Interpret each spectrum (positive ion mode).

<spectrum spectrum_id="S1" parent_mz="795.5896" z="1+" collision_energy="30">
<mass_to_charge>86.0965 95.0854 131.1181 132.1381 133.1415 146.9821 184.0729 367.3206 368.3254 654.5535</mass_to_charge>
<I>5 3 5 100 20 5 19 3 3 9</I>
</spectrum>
Tentative composition C46H84O8P+. Another ion of the same compound would help confirm this. Much of the strong signal is not assigned to this ion. Eluted at 14.2 min.

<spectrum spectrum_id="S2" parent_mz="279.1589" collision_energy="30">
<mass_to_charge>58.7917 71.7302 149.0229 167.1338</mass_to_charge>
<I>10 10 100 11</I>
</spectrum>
C16H23O4+; most likely C16H22O4 as [M+H]+. No structure assigned. A better scan would help confirm this. Eluted at 14.2 min.
Peak formulas, by exact mass: m/z 149.0229 C8H5O3+
Possible structures for C16H22O4 [M+H]+ (probability): Dibutyl phthalate, CCCCOC(=O)c1ccccc1C(=O)OCCCC: 0.29 | Diisobutyl phthalate, CC(C)COC(=O)c1ccccc1C(=O)OCC(C)C: 0.13 | Octyl hydrogen phthalate, CCCCCCCCOC(=O)c1ccccc1C(=O)O: 0.04 | something else: 0.54

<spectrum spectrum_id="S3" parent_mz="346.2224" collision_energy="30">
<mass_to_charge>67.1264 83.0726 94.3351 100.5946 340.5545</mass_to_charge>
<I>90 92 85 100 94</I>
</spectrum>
Tentative composition C17H32NO6+. Another ion of the same compound would help confirm this. Much of the strong signal is not assigned to this ion. Eluted at 14.2 min.

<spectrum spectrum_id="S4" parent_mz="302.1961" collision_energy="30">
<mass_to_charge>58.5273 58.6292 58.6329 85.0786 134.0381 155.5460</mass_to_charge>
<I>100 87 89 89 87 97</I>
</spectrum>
Tentative composition C15H28NO5+. A better scan would help confirm this. Much of the strong signal is not assigned to this ion. Eluted at 14.2 min.

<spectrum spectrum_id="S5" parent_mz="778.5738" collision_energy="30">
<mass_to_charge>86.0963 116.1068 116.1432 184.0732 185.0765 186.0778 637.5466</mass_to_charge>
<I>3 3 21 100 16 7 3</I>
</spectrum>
C45H81NO7P+; most likely C45H80NO7P as [M+H]+. No structure assigned. The spectrum may be mixed. Eluted at 14.2 min.
Peak formulas, by exact mass: m/z 116.1432 C7H18N+ | m/z 184.0732 C5H15NO4P+

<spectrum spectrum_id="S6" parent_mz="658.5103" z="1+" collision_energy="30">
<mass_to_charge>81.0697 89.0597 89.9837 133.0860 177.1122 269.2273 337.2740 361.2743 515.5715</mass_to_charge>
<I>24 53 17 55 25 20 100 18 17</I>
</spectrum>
Tentative composition C33H72NO11+. A better scan would help confirm this. Eluted at 14.2 min.
Peak formulas, by exact mass: m/z 81.0697 C6H9+ | m/z 89.0597 C4H9O2+ | m/z 133.0860 C6H13O3+ | m/z 177.1122 C8H17O4+ | m/z 337.2740 C21H37O3+
Possible structures for C33H68O11 [M+NH4]+ (probability): C13-Alcohol-10-ethoxylate, CCCCCCCCCCCCCOCCOCCOCCOCCOCCOCCOCCOCCOCCOCCO: 0.17 | something else: 0.83

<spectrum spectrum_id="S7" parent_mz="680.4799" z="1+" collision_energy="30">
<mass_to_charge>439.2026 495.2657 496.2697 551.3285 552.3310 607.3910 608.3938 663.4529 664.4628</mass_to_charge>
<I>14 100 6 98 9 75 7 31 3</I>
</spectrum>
[M+NH4]+ of C42H63O4P, probably Tris(2,4-di-tert-butylphenyl)phosphate, CC(C)(C)c1ccc(OP(=O)(Oc2ccc(C(C)(C)C)cc2C(C)(C)C)Oc2ccc(C(C)(C)C)cc2C(C)(C)C)c(C(C)(C)C)c1. Eluted at 14.2 min.
Peak formulas, by exact mass: m/z 439.2026 C26H32O4P+ | m/z 495.2657 C30H40O4P+ | m/z 551.3285 C34H48O4P+ | m/z 607.3910 C38H56O4P+ loss of C4H11N | m/z 663.4529 C42H64O4P+ loss of NH3
Possible structures for C42H63O4P [M+NH4]+ (probability): Tris(2,4-di-tert-butylphenyl)phosphate, CC(C)(C)c1ccc(OP(=O)(Oc2ccc(C(C)(C)C)cc2C(C)(C)C)Oc2ccc(C(C)(C)C)cc2C(C)(C)C)c(C(C)(C)C)c1: 0.70 | tris(3,5-ditert-butylphenyl) phosphate, CC(C)(C)c1cc(OP(=O)(Oc2cc(C(C)(C)C)cc(C(C)(C)C)c2)Oc2cc(C(C)(C)C)cc(C(C)(C)C)c2)cc(C(C)(C)C)c1: 0.04 | something else: 0.26

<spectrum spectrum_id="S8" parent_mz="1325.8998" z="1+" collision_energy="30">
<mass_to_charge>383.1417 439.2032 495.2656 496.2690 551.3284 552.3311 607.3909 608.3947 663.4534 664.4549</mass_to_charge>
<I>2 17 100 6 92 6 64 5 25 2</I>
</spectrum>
Tentative composition C84H127O8P2+. Another ion of the same compound would help confirm this. Much of the strong signal is not assigned to this ion. Eluted at 14.2 min.

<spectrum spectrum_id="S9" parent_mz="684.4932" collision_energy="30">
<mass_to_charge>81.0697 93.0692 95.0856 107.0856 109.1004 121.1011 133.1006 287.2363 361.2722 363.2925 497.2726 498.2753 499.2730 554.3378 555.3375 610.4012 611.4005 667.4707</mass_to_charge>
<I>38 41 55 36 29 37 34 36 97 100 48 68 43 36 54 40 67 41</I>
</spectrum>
Low-mass fragments fit 133.1006 C10H13+, 121.1011 C9H13+, 107.0856 C8H11+, 95.0856 C7H11+, 93.0692 C7H9+, 81.0697 C6H9+. The spectrum may be mixed. Eluted at 14.2 min.

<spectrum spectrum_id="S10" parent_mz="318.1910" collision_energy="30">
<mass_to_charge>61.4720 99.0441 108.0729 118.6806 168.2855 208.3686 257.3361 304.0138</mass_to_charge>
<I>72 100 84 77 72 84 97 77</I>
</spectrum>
Tentative composition C15H28NO6+. Much of the strong signal is not assigned to this ion. Eluted at 14.2 min.

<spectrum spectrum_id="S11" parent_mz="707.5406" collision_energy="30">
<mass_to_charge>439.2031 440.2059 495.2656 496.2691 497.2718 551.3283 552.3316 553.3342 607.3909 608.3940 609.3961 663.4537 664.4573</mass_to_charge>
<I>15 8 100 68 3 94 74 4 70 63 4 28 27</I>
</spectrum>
Tentative composition C38H77NO8P+. The selected precursor is its M+1 isotope peak. The spectrum may be mixed. Eluted at 14.2 min.

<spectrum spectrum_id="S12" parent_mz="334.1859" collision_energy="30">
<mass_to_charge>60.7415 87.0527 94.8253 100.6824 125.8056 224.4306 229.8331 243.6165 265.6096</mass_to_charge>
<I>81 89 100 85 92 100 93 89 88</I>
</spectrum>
Tentative composition C15H28NO7+. A better scan would help confirm this. Much of the strong signal is not assigned to this ion. Eluted at 14.2 min.

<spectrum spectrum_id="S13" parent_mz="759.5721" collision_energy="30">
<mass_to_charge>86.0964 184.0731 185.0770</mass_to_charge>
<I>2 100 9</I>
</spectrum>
Likely the lipid PC 34:2 (C42H80NO8P, [M+H]+). The selected precursor is its M+1 isotope peak. The spectrum may be mixed. Eluted at 14.2 min.

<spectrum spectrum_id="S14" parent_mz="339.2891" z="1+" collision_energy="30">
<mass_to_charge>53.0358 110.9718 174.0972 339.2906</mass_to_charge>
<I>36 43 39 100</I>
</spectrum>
Ion formula C21H39O3+; adduct and structure open. A better scan would help confirm this. Much of the strong signal is not assigned to this ion. Eluted at 14.2 min.

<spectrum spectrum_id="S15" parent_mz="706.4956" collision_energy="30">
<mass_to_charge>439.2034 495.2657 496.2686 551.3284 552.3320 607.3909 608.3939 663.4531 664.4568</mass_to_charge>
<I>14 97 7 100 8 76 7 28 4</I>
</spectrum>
Ranked ion formulas (unconfirmed): C44H69NO4P+ (80% of fragment height). Eluted at 14.2 min.

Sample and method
Species: Caenorhabditis elegans
Instrument: Thermo Orbitrap ID-X Tribrid
Genotype: wild type
Material: whole worms (day 1 adults)
Method: positive mode lipidomics, C18
Medium: NGM plates with OP50, 51 mM NaCl
Time: day 1 adult
Run details: sample source: C.Elegans tissue
Title: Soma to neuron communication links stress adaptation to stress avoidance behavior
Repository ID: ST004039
